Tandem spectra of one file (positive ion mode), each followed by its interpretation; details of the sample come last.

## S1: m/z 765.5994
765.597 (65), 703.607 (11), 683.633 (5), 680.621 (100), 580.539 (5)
Tentative composition C47H82NaO6+. Another ion of the same compound would help confirm this. Much of the strong signal is not assigned to this ion. RT = 9.3 min

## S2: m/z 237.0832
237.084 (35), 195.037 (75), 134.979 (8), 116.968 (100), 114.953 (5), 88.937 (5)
Probably not a sample metabolite as such: calcium adduct ion, CaC8H21O3S+. RT = 11.3 min

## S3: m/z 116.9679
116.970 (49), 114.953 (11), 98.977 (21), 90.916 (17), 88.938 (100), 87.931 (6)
Reads as inorganic or metal-containing ion. RT = 9.7 min

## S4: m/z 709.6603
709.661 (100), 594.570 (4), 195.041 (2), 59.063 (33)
Tentative composition C47H85N2O2+. Another ion of the same compound would help confirm this. RT = 11.2 min

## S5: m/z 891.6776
891.683 (100, precursor), 874.754 (1), 873.833 (1), 604.536 (11, C41H73K+•), 603.535 (5, C39H71O4+), 587.501 (1, C38H67O4+), 580.536 (1), 579.524 (2, C39H72K+), 578.520 (2, C39H71K+•), 577.520 (1, C37H69O4+), 576.506 (2, C39H69K+•), 575.502 (2, C37H67O4+), 573.487 (1, C37H65O4+), 561.482 (1, C38H66K+)
Tentative composition C55H96KO6+. RT = 10.1 min

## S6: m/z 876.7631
876.763 (100, precursor), 859.735 (7, C54H99O7+ (loss of NH3)), 817.602 (5), 605.521 (2), 603.533 (21, C39H71O4+), 591.500 (13, C37H67O5+), 589.523 (10, C38H69O4+), 577.483 (57, C36H65O5+), 563.499 (7), 237.082 (3), 184.074 (5)
Tentative composition C54H102NO7+. RT = 9.5 min

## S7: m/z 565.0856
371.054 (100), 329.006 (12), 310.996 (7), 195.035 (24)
Candidate ion formulas, none certain: C16H27N2O16P2+, score 0.12. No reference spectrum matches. RT = 9.8 min

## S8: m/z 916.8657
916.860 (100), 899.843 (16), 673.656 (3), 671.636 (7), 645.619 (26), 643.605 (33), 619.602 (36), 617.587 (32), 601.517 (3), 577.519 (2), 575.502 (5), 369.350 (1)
Precursor loses NH3 to 899.843. Formula: undetermined. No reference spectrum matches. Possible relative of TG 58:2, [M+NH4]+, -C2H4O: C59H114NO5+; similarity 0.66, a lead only. RT = 11.3 min

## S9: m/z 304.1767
304.177 (22, precursor), 287.151 (14, C14H23O6+ (loss of NH3)), 113.060 (100, C6H9O2+), 69.036 (7)
Likely C=C(C)C(=O)OCCOCCOCCOC(=O)C(=C)C (C14H22O6, [M+NH4]+). Class: Carboxylic acids and derivatives. RT = 11.2 min.
Ranked candidates for C14H22O6 [M+NH4]+: C=C(C)C(=O)OCCOCCOCCOC(=O)C(=C)C 79%; none of these 21%

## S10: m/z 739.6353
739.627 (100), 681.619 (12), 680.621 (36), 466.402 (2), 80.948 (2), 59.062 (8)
Candidate ion formulas, none certain: C47H83N2O4+, score 0.09. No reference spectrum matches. RT = 9.3 min

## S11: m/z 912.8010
912.801 (100, precursor), 895.777 (5, C58H103O6+ (loss of NH3)), 894.862 (24), 830.728 (4, C52H96NO6+ (loss of C6H10)), 632.635 (10, C42H82NO2+), 630.620 (5, C42H80NO2+), 625.521 (5, C41H69O4+), 614.624 (4, C42H80NO+), 613.520 (6, C40H69O4+), 603.535 (3, C39H71O4+), 591.534 (19, C38H71O4+), 589.519 (3, C38H69O4+), 565.518 (3, C36H69O4+), 264.269 (5, C18H34N+)
Ion formula C58H106NO6+; adduct and structure open. RT = 10.6 min

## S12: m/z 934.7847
934.792 (100, precursor), 917.880 (2), 917.762 (4, C60H101O6+ (loss of NH3)), 916.847 (34), 852.714 (16, C54H94NO6+ (loss of C6H10)), 647.511 (3), 635.491 (2), 630.644 (2), 630.616 (9, C42H80NO2+), 613.522 (5, C40H69O4+), 612.607 (6), 589.523 (10, C38H69O4+), 587.504 (3, C38H67O4+), 264.270 (5, C18H34N+)
Tentative composition C60H104NO6+. RT = 10.3 min

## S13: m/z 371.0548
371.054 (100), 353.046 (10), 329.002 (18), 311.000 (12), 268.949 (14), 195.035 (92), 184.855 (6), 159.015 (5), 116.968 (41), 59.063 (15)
Reads as metal adduct ion. RT = 9.7 min

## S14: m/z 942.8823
942.880 (100, precursor), 925.864 (21, C61H113O5+ (loss of NH3)), 671.634 (17, C45H83O3+), 669.617 (22, C45H81O3+), 647.634 (9, C43H83O3+), 645.618 (34, C43H81O3+), 643.603 (29, C43H79O3+), 619.608 (3, C41H79O3+), 601.517 (4, C39H69O4+), 599.510 (2), 577.516 (2, C37H69O4+), 575.498 (2), 573.490 (4, C37H65O4+), 369.349 (3)
Tentative composition C61H116NO5+. RT = 11.3 min

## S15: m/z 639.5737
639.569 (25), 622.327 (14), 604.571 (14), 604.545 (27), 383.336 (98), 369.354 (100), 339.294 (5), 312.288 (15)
Tentative composition C43H75O3+. Another ion of the same compound would help confirm this. RT = 9.6 min

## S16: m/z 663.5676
663.571 (58, precursor), 607.403 (8), 607.383 (4), 551.336 (8), 495.256 (5), 369.352 (100, C27H45+), 295.222 (5), 243.213 (5, C18H27+)
Tentative composition C45H75O3+. Another ion of the same compound would help confirm this. RT = 10.0 min

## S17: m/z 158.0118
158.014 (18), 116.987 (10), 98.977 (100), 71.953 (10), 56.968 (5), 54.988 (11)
Reads as inorganic or metal-containing ion. RT = 9.8 min

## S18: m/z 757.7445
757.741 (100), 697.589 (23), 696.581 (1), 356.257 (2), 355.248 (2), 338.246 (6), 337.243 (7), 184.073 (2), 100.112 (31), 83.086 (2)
Fragments with one fitting formula: 100.112 C6H14N+, 83.086 C6H11+. Formula: undetermined. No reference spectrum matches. RT = 9.3 min

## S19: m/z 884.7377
884.737 (100, precursor), 867.707 (10, C55H95O7+ (loss of NH3)), 849.685 (2), 625.518 (3, C41H69O4+), 611.467 (1, C39H63O5+), 601.511 (2), 599.505 (1, C39H67O4+), 577.519 (5, C37H69O4+), 575.503 (28, C37H67O4+), 573.486 (19, C37H65O4+), 549.485 (2, C35H65O4+), 184.072 (3, C9H12O4+•)
Tentative composition C55H98NO7+. RT = 9.6 min

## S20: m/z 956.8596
956.860 (100, precursor), 762.596 (1), 576.501 (1, C36H66NO4+), 100.113 (8), 83.088 (1), 59.062 (1)
Tentative composition C61H114NO6+. A better scan would help confirm this. RT = 10.5 min

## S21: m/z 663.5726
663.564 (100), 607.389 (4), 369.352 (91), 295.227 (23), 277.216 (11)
Candidate ion formulas, none certain: C45H75O3+, score 0.51. The first would be C45H74O3 as [M+H]+. Under C45H75O3+: peaks explained: 369.352 C27H45+, 295.227 C18H31O3+, 277.216 C18H29O2+. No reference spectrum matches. RT = 9.5 min

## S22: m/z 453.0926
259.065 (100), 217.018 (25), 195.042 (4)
Candidate ion formulas, none certain: C14H23N4O9P2+, score 0.11. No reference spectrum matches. RT = 9.6 min

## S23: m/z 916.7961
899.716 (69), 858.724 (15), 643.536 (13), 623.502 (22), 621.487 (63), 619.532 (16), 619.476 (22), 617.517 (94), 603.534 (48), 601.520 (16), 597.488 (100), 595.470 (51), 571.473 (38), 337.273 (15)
Ion formula C57H106NO7+; adduct and structure open. A better scan would help confirm this. RT = 9.7 min

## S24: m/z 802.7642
784.753 (100, C52H98NO3+ (loss of H2O)), 522.525 (5, C34H68NO2+), 520.505 (6), 502.499 (18, C34H64NO+), 264.270 (19, C18H34N+), 184.073 (7)
Tentatively CCCCCCCCC=CCCCCCCCC(=O)OCC(NC(=O)CCCCCCCCCCCCCCC)C(O)C=CCCCCCCCCCCCCC or a related isomer (C52H99NO4, [M+H]+). RT = 9.7 min.
Ranked candidates for C52H99NO4 [M+H]+: CCCCCCCCC=CCCCCCCCC(=O)OCC(NC(=O)CCCCCCCCCCCCCCC)C(O)C=CCCCCCCCCCCCCC 51%; CCCCCCCCC=CCCCCCCCC(=O)NC(COC(=O)CCCCCCCCCCCCCCC)C(O)C=CCCCCCCCCCCCCC 16%; none of these 33%

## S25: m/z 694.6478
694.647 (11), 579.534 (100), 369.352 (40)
Ion formula C47H84NO2+; adduct and structure open. A better scan would help confirm this. RT = 11.1 min

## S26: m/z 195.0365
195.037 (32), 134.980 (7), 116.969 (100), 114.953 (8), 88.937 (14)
Reads as inorganic or metal-containing ion. RT = 11.3 min

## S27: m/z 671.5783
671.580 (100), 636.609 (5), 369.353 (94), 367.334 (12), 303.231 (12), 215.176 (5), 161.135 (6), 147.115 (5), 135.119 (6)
Tentatively the lipid CE 18:2 (C45H76O2, [M+Na]+). A better scan would help confirm this. RT = 9.2 min

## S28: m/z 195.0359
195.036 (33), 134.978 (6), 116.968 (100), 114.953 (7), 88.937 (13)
Reads as inorganic or metal-containing ion. RT = 9.7 min

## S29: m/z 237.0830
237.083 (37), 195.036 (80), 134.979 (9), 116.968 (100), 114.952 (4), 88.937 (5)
Probably not a sample metabolite as such: calcium adduct ion, CaC8H21O3S+. RT = 9.7 min

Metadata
Organism: Homo sapiens
Sample: material: fasted plasma; method: positive mode QTOF; clinical group: bipolar disorder
Title: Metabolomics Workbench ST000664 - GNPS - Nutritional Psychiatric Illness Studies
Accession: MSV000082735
